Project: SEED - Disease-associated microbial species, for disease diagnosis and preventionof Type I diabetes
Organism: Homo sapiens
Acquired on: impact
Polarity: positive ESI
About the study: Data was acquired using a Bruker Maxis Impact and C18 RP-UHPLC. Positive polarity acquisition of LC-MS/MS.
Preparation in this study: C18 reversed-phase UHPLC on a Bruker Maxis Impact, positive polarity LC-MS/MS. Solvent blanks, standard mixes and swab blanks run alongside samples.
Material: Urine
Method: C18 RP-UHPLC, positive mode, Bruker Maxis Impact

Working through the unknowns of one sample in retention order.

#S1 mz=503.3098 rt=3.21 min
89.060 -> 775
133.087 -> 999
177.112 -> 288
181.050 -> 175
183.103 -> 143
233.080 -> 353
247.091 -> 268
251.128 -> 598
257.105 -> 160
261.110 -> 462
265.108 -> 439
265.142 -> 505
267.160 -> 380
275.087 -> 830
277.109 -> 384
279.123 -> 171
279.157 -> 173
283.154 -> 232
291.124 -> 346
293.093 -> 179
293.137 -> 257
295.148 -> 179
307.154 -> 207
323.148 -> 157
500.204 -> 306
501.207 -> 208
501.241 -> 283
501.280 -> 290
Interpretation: [M+H]+ of C22H46O12, probably undecaethylene glycol, OCCOCCOCCOCCOCCOCCOCCOCCOCCOCCOCCO.

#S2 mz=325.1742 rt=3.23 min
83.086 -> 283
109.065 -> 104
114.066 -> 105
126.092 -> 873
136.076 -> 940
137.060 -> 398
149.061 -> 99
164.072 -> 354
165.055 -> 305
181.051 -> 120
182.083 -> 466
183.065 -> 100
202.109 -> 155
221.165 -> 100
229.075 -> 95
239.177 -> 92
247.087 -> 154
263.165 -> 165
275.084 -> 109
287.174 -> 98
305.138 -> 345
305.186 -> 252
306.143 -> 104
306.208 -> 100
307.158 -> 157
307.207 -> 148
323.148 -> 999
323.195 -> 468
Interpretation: Tentative composition C16H25N2O5+. The call may need more than this one scan.
Peaks: 83.086: C6H11+; 109.065: C7H9O+; 126.092: C7H12NO+; 136.076: C8H10NO+; 137.060: C8H9O2+; 149.061: C9H9O2+; 164.072: C9H10NO2+; 165.055: C9H9O3+; 181.051: C9H9O4+; 182.083: C9H12NO3+; 183.065: C9H11O4+; 202.109: C9H16NO4+; 221.165: C13H21N2O+; 239.177: C13H23N2O2+ (loss of C3H2O3)

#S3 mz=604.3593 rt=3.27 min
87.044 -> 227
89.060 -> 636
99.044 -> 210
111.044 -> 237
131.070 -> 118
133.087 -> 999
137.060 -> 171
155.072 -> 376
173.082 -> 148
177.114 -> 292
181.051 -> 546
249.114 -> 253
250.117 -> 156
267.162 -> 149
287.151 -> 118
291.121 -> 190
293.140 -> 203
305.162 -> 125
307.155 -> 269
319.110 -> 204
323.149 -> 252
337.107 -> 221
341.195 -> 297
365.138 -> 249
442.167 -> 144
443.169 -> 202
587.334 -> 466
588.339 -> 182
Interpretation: Likely formula C26H50O14 ([M+NH4]+, ion C26H54NO14+). This scan alone may not settle the call.
Peaks: 87.044: C4H7O2+; 89.060: C4H9O2+; 99.044: C5H7O2+; 111.044: C6H7O2+; 131.070: C6H11O3+; 133.087: C6H13O3+; 137.060: C8H9O2+; 155.072: C8H11O3+; 173.082: C8H13O4+; 177.114: C8H17O4+; 181.051: C9H9O4+; 249.114: C14H17O4+; 287.151: C14H23O6+; 291.121: C16H19O5+; 293.140: C16H21O5+; 307.155: C17H23O5+; 323.149: C17H23O6+; 587.334: C26H51O14+ (loss of NH3)

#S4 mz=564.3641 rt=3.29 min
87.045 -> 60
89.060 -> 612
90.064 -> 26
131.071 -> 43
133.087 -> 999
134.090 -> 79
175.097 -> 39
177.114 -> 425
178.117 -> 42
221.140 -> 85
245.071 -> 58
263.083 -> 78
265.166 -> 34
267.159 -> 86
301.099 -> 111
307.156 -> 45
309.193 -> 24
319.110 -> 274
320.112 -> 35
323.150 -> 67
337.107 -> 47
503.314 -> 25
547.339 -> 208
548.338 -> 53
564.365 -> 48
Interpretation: Tentative composition C24H54NO13+. This scan alone may not settle the call.
Peaks: 87.045: C4H7O2+; 89.060: C4H9O2+; 131.071: C6H11O3+; 133.087: C6H13O3+; 177.114: C8H17O4+; 221.140: C10H21O5+; 267.159: C15H23O4+; 307.156: C17H23O5+; 547.339: C24H51O13+ (loss of NH3); 564.365: precursor

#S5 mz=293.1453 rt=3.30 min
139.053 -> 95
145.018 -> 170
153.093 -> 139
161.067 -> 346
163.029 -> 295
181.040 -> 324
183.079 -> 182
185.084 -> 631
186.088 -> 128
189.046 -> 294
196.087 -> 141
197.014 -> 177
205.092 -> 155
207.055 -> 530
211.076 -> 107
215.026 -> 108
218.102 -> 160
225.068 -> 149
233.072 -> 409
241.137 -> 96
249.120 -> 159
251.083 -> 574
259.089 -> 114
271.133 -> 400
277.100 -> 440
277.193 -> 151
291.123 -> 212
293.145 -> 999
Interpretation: Tentative composition C13H22N2NaO4+. This scan alone may not settle the call. Much of the strong signal is not assigned to this ion.

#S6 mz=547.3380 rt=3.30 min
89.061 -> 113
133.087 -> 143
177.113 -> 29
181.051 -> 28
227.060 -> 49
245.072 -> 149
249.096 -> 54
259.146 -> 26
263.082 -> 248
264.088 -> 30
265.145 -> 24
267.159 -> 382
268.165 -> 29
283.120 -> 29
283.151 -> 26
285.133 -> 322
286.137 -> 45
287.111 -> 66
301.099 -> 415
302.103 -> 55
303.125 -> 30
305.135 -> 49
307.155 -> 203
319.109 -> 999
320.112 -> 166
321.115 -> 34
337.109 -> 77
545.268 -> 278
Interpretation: The ion is C24H51O13+. This scan alone may not settle the call. Much of the strong signal is not assigned to this ion.

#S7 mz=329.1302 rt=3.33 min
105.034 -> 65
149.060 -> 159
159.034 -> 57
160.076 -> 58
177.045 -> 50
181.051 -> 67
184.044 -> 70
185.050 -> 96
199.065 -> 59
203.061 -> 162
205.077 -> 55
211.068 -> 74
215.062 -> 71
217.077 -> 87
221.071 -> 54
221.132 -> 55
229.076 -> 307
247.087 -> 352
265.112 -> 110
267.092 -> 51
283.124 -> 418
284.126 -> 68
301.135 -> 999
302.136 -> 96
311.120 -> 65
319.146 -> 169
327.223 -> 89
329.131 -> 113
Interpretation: Reads as metal adduct ion.

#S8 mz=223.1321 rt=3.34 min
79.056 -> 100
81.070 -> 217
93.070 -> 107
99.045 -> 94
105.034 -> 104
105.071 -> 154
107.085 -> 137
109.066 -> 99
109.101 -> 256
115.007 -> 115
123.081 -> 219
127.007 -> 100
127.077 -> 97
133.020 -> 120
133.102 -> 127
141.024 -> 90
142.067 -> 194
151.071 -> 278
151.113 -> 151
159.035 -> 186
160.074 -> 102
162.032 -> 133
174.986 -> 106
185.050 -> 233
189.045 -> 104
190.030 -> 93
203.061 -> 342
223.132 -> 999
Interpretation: Tentative composition C11H20NaO3+.
